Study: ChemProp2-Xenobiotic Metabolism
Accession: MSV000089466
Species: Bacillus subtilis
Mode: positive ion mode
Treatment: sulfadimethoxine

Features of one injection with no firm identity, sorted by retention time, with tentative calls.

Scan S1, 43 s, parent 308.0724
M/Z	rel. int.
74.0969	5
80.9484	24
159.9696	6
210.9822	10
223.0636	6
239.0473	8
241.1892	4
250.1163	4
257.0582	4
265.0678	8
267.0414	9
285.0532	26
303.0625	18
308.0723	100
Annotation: Precursor loses HNCO to 265.0678. Low-mass fragments fit 74.0969 C4H12N+. Formula: undetermined. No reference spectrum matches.

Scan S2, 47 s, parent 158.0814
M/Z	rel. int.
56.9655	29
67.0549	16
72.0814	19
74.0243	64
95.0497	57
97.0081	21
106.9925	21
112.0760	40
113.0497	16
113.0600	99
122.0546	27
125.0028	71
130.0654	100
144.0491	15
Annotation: The ion is C7H12NO3+. Estimated probability 0.98.
Peaks: 67.0549 = C5H7+ (loss of C2H5NO3); 72.0814 = C4H10N+ (loss of C3H2O3); 74.0243 = C2H4NO2+ (loss of C5H8O); 95.0497 = C6H7O+ (loss of CH5NO2); 112.0760 = C6H10NO+ (loss of CH2O2); 113.0600 = C6H9O2+ (loss of CH3NO)

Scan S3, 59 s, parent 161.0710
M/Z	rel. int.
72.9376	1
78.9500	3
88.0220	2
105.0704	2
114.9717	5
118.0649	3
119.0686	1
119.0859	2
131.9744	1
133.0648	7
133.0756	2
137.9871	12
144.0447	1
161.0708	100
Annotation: Tentative composition C9H9N2O+. This spectrum alone may not be enough to confirm it.
